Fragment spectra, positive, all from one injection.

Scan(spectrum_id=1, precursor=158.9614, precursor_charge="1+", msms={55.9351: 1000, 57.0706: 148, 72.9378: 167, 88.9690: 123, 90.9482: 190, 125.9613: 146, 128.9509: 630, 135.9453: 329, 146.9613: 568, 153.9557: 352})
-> Reads as inorganic or metal-containing ion. Retention time: 244 s.

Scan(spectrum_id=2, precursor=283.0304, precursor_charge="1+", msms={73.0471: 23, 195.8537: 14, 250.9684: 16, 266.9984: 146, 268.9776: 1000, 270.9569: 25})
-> Reads as inorganic or metal-containing ion. Retention time: 241 s.

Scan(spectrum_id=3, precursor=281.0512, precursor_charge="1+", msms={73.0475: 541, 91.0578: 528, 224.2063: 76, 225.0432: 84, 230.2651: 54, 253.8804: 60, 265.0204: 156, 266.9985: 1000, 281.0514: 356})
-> Reads as siloxane background ion. Retention time: 242 s.

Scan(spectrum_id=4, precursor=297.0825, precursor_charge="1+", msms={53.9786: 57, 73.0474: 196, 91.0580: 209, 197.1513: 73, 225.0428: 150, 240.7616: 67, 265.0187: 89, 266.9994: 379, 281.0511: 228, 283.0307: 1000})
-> Reads as iron adduct ion (FeC10H25O4S+). Retention time: 266 s.

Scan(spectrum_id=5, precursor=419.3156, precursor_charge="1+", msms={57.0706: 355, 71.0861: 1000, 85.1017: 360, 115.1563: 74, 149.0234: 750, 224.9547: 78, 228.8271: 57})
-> By mass alone: 85.1017 C6H13+, 71.0861 C5H11+. Ranked ion formulas (unconfirmed): C26H43O4+ (64% of fragment height). The first would be C26H42O4 as [M+H]+. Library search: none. Retention time: 290 s.

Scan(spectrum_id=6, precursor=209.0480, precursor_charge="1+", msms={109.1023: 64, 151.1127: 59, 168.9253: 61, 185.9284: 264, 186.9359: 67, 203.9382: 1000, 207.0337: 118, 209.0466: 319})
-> Reads as inorganic or metal-containing ion. Retention time: 326 s.

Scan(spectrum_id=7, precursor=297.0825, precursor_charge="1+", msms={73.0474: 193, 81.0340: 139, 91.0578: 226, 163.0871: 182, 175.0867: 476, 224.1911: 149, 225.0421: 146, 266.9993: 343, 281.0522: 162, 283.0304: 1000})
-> Reads as iron adduct ion (FeC10H25O4S+). Retention time: 232 s.

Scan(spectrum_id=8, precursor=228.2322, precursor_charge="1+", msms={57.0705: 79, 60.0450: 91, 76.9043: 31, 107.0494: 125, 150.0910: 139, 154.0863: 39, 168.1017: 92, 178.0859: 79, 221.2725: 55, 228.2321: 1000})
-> By mass alone: 60.0450 C2H6NO+. No formula scored well. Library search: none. Retention time: 266 s.

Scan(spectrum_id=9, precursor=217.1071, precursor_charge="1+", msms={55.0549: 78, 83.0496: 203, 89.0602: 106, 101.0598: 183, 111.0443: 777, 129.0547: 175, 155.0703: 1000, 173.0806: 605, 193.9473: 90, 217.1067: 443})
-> Tentatively Lactone G (AA-DEG), O=C1CCCCC(=O)OCCOCCO1 (C10H16O5, [M+H]+). Retention time: 318 s.
Ranked candidates for C10H16O5 [M+H]+: Lactone G (AA-DEG), O=C1CCCCC(=O)OCCOCCO1 0.61; other 0.39

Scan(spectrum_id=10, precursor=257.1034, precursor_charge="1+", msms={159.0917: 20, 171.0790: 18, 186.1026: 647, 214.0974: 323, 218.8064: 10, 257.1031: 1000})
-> Precursor loses HNCO to 214.0974. [M+H]+ of C13H12N4O2, probably Lumiflavin, Cc1cc2nc3c(O)nc(=O)nc-3n(C)c2cc1C. Class: Pteridines and derivatives. Retention time: 313 s.
Ranked candidates for C13H12N4O2 [M+H]+: Lumiflavin, Cc1cc2nc3c(O)nc(=O)nc-3n(C)c2cc1C 0.82; other 0.18

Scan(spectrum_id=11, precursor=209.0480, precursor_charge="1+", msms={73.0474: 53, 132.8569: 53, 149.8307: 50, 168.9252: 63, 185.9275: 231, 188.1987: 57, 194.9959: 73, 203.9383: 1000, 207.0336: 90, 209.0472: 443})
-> Reads as inorganic or metal-containing ion. Retention time: 232 s.

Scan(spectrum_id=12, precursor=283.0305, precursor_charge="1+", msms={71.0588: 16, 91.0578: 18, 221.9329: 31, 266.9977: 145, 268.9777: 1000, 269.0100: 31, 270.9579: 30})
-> Reads as inorganic or metal-containing ion. Retention time: 315 s.

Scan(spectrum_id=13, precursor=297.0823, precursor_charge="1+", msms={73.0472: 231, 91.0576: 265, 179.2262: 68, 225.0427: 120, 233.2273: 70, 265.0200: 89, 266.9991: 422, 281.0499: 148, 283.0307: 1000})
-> Reads as iron adduct ion (FeC10H25O4S+). Retention time: 322 s.

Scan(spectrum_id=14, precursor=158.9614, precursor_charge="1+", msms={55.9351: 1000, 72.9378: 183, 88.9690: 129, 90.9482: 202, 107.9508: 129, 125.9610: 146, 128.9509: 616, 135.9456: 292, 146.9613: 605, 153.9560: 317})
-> Reads as inorganic or metal-containing ion. Retention time: 293 s.

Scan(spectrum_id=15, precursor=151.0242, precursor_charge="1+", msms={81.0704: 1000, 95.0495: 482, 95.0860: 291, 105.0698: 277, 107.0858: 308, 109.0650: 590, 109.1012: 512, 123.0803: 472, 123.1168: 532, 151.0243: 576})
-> No formula scored well. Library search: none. Retention time: 330 s.

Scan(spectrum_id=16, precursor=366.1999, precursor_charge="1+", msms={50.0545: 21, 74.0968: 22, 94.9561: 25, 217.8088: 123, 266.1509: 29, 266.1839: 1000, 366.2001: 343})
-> Ion formula probably C16H29N3NaO5+. Retention time: 214 s.

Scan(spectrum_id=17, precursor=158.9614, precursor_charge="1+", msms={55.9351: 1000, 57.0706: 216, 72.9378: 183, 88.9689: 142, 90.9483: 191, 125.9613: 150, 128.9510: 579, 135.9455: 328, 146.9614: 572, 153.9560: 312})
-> Reads as inorganic or metal-containing ion. Retention time: 211 s.

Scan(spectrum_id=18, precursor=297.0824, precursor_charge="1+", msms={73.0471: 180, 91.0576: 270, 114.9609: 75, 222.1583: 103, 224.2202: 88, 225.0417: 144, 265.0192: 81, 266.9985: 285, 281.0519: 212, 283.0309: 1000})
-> Reads as iron adduct ion (FeC10H25O4S+). Retention time: 293 s.

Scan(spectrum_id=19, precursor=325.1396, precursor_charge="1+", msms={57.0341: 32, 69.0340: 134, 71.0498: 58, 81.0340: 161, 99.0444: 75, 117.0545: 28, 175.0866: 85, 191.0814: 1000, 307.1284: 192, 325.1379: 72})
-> Precursor loses H2O to 307.1284. [M+H]+ of C15H20N2O6, probably Quinoxalinedione + 2Methyl +, Cc1cc2[nH]c(=O)c(=O)n(CC(O)C(O)C(O)CO)c2cc1C. Retention time: 261 s.
Ranked candidates for C15H20N2O6 [M+H]+: Quinoxalinedione + 2Methyl +, Cc1cc2[nH]c(=O)c(=O)n(CC(O)C(O)C(O)CO)c2cc1C 0.72; other 0.28

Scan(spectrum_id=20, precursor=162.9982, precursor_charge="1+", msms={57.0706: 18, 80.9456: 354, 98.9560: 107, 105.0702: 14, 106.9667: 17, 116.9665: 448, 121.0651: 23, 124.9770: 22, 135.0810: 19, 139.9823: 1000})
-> Reads as inorganic or metal-containing ion. Retention time: 236 s.

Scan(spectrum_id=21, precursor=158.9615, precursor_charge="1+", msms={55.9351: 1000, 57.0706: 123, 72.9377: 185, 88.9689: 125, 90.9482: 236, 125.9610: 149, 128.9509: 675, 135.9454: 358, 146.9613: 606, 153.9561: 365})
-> Reads as inorganic or metal-containing ion. Retention time: 315 s.

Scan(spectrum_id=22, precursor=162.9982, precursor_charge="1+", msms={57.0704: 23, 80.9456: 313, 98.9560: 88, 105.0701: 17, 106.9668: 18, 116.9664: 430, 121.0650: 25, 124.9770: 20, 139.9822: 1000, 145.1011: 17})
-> Reads as inorganic or metal-containing ion. Retention time: 293 s.

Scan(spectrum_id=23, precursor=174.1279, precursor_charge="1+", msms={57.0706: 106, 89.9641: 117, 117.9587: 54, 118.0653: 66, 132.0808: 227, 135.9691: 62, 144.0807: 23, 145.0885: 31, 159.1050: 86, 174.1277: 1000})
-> Precursor loses C3H6 to 132.0808, C4H8 to 118.0653. Tentatively 2,2,4-Trimethyl-1,2-dihydroquinoline, CC1=CC(C)(C)Nc2ccccc21 (C12H15N, [M+H]+). Retention time: 306 s.
Ranked candidates for C12H15N [M+H]+: 2,2,4-Trimethyl-1,2-dihydroquinoline, CC1=CC(C)(C)Nc2ccccc21 0.60; 3-tert-butyl-1H-indole, CC(C)(C)c1c[nH]c2ccccc12 0.06; 2-tert-butyl-3H-indole, CC(C)(C)C1=Nc2ccccc2C1 0.04; other 0.30

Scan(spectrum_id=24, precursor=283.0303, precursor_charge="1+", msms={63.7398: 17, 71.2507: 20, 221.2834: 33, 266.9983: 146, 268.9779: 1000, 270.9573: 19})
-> Reads as inorganic or metal-containing ion. Retention time: 325 s.

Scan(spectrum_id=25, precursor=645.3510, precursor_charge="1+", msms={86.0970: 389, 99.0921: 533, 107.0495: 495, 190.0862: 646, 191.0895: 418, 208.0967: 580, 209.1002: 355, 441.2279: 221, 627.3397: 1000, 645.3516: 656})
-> Ion formula probably C32H47N6O8+. What was isolated is the M+2 isotope of that ion. Retention time: 300 s.

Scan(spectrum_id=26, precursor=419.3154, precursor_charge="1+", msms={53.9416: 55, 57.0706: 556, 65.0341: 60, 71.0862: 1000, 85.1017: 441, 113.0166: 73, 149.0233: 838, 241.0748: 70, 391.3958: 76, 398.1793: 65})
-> By mass alone: 149.0233 C8H5O3+, 85.1017 C6H13+. Possible markers: 149.0233 (phthalate). No formula scored well. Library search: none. Retention time: 329 s.

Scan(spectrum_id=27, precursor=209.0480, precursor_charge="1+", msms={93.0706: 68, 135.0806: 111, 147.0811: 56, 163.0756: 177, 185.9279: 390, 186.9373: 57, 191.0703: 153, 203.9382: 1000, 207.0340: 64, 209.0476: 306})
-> Reads as inorganic or metal-containing ion. A better scan would help confirm this. Retention time: 270 s.

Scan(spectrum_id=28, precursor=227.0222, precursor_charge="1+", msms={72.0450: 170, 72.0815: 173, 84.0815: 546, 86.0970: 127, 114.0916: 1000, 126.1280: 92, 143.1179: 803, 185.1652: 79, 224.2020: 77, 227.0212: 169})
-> Reads as inorganic or metal-containing ion. A better scan would help confirm this. Retention time: 210 s.

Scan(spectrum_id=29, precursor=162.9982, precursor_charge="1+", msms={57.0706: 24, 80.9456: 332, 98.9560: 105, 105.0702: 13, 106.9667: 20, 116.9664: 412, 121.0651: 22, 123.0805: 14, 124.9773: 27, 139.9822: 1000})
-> Reads as inorganic or metal-containing ion. Retention time: 316 s.

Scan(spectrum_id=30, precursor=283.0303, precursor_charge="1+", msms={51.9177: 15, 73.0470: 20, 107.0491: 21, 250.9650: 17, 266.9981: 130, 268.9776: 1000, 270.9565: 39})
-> Reads as inorganic or metal-containing ion. Retention time: 280 s.

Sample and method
Organism: Nodularia sphaerocarpa PCC 7804
Mass spectrometer: Q Exactive HF
Material: culture supernatant
Setting: shaking flask culture
Extract: solid phase extraction
Data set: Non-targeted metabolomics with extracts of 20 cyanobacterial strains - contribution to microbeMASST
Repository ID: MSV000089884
